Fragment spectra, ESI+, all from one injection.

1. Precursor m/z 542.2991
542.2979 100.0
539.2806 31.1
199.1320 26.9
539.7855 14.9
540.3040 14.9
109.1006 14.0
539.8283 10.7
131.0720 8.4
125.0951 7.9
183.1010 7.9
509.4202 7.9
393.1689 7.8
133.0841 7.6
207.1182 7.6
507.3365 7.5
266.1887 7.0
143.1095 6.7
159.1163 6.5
Small ions: 159.1163 C12H15+, 109.1006 C8H13+. No formula scored well. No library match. RT = 247 s

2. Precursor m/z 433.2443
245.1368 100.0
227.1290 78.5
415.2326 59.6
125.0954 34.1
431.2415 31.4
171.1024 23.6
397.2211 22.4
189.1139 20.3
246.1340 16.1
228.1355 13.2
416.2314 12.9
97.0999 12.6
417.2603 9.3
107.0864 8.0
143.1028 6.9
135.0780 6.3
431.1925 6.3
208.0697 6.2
Best ion formula, uncertain: C21H37O9+. RT = 247 s.
Annotated peaks: 415.2326 = C21H35O8+ (H2O lost) | 397.2211 = C21H33O7+ (2 H2O lost) | 245.1368 = C12H21O5+ | 125.0954 = C8H13O+

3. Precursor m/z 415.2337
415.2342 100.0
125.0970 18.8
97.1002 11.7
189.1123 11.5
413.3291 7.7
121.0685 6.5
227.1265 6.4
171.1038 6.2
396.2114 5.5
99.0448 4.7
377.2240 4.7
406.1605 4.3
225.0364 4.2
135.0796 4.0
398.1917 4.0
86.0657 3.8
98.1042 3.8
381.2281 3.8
Best ion formula, uncertain: C21H35O8+. This scan alone may not settle the call. RT = 247 s

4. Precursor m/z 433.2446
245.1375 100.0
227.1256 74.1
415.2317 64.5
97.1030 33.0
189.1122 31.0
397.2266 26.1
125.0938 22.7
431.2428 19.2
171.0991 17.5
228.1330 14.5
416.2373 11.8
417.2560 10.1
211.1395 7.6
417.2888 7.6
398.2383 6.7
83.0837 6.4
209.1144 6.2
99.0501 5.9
Best ion formula, uncertain: C21H37O9+. This scan alone may not settle the call. RT = 248 s

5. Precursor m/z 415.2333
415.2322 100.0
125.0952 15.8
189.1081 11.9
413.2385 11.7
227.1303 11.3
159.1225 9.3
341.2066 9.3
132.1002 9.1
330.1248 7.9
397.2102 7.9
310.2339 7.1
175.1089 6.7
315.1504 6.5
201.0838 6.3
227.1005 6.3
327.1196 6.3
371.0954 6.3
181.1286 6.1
Best ion formula, uncertain: C21H35O8+. This scan alone may not settle the call. RT = 249 s

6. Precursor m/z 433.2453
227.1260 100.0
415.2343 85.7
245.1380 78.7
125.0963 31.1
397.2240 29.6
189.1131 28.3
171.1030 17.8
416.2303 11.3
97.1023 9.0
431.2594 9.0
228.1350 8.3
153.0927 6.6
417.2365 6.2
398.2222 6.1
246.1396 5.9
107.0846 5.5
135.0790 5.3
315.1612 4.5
Best ion formula, uncertain: C21H37O9+. This scan alone may not settle the call. RT = 250 s

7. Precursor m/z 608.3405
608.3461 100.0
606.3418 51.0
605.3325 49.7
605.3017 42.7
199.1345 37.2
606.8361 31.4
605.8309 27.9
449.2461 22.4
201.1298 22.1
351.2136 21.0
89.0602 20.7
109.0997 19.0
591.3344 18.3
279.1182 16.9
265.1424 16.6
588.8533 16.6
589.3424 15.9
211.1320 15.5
Small ions: 89.0602 C4H9O2+. Often a marker: 89.0602 (polyethylene glycol unit); isomers are possible. No formula scored well. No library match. RT = 252 s

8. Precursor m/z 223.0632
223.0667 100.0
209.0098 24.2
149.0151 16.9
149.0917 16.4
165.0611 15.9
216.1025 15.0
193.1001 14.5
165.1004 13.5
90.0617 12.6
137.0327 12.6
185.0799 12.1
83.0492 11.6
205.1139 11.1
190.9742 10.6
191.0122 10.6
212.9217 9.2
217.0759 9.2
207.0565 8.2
Likely siloxane background ion. This scan alone may not settle the call. RT = 254 s

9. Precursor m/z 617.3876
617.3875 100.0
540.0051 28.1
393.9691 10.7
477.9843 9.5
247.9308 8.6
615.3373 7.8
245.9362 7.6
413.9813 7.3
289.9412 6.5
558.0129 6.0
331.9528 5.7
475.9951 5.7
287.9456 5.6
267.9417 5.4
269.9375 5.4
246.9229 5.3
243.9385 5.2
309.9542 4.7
Best ion formula, uncertain: C30H58NaO11+. This scan alone may not settle the call. RT = 255 s

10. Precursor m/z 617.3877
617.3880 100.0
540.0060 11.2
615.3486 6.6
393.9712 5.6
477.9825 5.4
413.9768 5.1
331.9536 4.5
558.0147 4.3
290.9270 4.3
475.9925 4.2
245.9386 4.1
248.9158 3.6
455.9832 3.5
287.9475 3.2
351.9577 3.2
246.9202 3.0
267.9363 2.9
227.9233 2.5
Best ion formula, uncertain: C30H58NaO11+. This scan alone may not settle the call. RT = 256 s

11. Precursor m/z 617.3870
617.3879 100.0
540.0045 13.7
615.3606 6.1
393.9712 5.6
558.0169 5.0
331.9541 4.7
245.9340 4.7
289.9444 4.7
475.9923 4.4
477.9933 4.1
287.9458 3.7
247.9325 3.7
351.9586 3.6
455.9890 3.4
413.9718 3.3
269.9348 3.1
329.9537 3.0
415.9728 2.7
Best ion formula, uncertain: C30H58NaO11+. This scan alone may not settle the call. RT = 257 s

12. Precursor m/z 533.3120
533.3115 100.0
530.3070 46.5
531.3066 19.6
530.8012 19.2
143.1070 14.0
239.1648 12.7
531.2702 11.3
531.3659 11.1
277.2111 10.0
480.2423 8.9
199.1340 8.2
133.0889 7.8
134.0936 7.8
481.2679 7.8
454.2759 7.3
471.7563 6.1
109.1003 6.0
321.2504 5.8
Best ion formula, uncertain: C30H45O8+. This scan alone may not settle the call. RT = 258 s

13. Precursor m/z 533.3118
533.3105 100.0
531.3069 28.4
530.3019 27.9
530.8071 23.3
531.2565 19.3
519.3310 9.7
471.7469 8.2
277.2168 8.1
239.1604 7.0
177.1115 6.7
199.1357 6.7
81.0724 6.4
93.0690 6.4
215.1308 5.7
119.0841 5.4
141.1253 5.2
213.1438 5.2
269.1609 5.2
Best ion formula, uncertain: C30H45O8+. This scan alone may not settle the call. RT = 259 s

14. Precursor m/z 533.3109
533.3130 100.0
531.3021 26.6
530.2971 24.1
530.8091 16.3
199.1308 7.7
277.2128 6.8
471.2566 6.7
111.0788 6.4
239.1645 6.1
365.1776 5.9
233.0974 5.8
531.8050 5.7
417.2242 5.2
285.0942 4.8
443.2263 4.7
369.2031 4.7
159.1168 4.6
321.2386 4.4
Best ion formula, uncertain: C30H45O8+. This scan alone may not settle the call. RT = 260 s

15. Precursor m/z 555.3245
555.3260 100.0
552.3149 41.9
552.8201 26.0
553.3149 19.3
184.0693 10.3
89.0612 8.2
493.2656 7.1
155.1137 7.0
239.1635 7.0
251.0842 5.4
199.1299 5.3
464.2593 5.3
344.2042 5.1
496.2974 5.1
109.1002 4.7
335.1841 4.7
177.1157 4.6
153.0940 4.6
Mass differences fit C3H9NO2 to 464.2593. No formula scored well. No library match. RT = 260 s

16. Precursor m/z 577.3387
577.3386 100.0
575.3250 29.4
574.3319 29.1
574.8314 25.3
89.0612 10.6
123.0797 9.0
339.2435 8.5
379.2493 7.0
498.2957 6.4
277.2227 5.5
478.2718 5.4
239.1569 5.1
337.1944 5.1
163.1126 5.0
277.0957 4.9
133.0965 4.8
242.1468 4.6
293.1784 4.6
Best ion formula, uncertain: C32H49O9+. This scan alone may not settle the call. RT = 260 s

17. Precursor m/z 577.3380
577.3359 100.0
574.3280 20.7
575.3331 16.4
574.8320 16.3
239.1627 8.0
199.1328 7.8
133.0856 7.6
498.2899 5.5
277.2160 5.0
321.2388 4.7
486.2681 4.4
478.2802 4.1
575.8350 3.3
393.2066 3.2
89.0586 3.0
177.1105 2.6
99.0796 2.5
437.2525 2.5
Best ion formula, uncertain: C32H49O9+. This scan alone may not settle the call. RT = 261 s

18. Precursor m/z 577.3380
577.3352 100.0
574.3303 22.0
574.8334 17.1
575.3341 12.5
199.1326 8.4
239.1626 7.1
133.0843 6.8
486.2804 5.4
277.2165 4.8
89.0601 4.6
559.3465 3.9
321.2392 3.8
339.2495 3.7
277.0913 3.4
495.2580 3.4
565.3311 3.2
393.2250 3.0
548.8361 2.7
Best ion formula, uncertain: C32H49O9+. This scan alone may not settle the call. RT = 262 s

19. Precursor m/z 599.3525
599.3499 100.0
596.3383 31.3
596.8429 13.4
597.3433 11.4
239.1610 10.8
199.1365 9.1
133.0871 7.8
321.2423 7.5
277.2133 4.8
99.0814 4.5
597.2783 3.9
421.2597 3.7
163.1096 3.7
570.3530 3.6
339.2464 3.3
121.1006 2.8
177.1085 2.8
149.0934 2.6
Small ions: 121.1006 C9H13+. No formula scored well. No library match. RT = 263 s

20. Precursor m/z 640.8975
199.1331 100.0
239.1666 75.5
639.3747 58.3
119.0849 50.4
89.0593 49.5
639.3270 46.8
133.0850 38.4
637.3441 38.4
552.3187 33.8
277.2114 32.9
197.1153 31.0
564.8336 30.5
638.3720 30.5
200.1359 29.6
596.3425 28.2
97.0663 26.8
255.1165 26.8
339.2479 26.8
Small ions: 119.0849 C9H11+, 89.0593 C4H9O2+. Often a marker: 89.0593 (polyethylene glycol unit); isomers are possible. No formula scored well. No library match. RT = 263 s

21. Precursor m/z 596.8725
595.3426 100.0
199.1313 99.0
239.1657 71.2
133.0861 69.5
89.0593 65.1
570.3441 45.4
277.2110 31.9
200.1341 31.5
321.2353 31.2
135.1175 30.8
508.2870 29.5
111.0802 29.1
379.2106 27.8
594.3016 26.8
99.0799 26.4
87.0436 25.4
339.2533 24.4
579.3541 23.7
Small ions: 133.0861 C6H13O3+, 111.0802 C7H11O+, 89.0593 C4H9O2+, 87.0436 C4H7O2+. Often a marker: 133.0861 (polyethylene glycol unit), 89.0593 (polyethylene glycol unit); isomers are possible. No formula scored well. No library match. RT = 263 s

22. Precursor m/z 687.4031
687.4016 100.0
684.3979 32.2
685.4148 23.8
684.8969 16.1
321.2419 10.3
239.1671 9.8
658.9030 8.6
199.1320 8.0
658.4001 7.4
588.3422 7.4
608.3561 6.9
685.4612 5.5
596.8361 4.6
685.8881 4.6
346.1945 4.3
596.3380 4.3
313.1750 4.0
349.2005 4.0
Mass differences fit C3H9NO2 to 596.3380. No formula scored well. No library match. RT = 265 s

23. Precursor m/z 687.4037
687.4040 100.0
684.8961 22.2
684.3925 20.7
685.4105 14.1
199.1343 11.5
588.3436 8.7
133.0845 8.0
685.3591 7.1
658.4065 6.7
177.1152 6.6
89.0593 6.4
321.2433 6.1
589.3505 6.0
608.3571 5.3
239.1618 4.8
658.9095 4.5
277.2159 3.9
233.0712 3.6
Small ions: 89.0593 C4H9O2+. Often a marker: 89.0593 (polyethylene glycol unit); isomers are possible. No formula scored well. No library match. RT = 266 s

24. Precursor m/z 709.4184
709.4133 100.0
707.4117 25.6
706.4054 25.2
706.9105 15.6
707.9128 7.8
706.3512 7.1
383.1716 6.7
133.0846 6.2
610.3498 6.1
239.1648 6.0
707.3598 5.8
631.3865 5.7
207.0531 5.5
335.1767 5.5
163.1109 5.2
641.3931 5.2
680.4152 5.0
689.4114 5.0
Mass differences fit HF to 689.4114. No formula scored well. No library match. RT = 267 s

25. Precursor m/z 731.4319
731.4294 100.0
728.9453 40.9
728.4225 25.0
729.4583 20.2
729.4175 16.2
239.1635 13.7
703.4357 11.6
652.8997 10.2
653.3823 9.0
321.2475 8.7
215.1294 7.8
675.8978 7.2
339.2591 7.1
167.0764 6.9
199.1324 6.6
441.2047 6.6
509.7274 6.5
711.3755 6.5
Mass differences fit CO to 703.4357, C6H6 to 653.3823. No formula scored well. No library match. RT = 267 s
